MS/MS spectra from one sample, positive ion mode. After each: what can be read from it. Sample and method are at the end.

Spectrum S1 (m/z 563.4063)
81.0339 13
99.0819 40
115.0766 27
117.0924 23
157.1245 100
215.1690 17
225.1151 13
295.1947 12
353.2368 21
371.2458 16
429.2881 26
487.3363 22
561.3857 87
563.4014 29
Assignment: By mass alone: 157.1245 C9H17O2+. Tentative formulas, best first: C32H55N2O6+, score 0.13. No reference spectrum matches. RT 540 s.

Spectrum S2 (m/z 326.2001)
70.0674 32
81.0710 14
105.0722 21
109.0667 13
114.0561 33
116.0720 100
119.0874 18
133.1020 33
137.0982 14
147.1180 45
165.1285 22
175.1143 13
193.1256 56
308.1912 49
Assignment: C17H28NO5+; most likely C17H27NO5 as [M+H]+. No structure assigned. This scan alone may not settle the call. RT 308 s.
Peak assignments: 81.0710 = C6H9+; 109.0667 = C7H9O+; 114.0561 = C5H8NO2+; 116.0720 = C5H10NO2+; 119.0874 = C9H11+; 133.1020 = C10H13+; 137.0982 = C9H13O+; 147.1180 = C11H15+; 165.1285 = C11H17O+

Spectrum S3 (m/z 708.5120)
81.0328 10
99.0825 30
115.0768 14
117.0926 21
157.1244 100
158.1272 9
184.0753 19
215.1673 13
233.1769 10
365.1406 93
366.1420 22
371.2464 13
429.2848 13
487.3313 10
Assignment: By mass alone: 157.1244 C9H17O2+, 99.0825 C6H11O+. No formula scored well. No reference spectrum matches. RT 599 s.

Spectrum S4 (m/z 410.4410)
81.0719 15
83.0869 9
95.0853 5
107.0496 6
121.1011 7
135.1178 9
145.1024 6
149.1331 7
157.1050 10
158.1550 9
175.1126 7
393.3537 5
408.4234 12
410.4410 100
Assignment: Ion formula probably C27H56NO+. This scan alone may not settle the call. RT 638 s.
Peak assignments: 81.0719 = C6H9+; 83.0869 = C6H11+; 95.0853 = C7H11+; 121.1011 = C9H13+; 135.1178 = C10H15+; 149.1331 = C11H17+; 158.1550 = C9H20NO+; 410.4410 = C27H56NO+ precursor
Candidates for C27H55NO [M+H]+, with the chance of each: N-octadecylnonanamide, CCCCCCCCCCCCCCCCCCNC(=O)CCCCCCCC 12%; not listed 88%

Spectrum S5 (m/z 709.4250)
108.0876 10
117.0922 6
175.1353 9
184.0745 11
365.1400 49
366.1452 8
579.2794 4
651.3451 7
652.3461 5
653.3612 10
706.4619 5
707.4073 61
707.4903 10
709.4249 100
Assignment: Losses from the precursor: C4H8 to 653.3612. No formula scored well. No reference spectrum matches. RT 560 s.

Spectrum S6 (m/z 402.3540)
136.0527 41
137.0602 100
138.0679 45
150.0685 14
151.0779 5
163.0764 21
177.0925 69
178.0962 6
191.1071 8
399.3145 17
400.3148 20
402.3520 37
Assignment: Tentative formulas, best first: C23H48NO4+, score 0.14. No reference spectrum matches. RT 608 s.

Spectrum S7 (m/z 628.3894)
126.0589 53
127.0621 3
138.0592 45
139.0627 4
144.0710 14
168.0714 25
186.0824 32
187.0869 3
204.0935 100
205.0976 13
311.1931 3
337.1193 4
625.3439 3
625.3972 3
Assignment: Tentative formulas, best first: C33H60NO6P2+, score 0.10. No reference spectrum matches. RT 263 s.

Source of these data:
Organism or sample type: Homo sapiens
MS platform: maXis
Preparation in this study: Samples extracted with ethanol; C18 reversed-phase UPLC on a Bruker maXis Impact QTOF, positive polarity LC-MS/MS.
Clinical group: healthy late preterm infant
Method: C18 RP-UPLC maXis Impact positive mode
Material: feces
Repository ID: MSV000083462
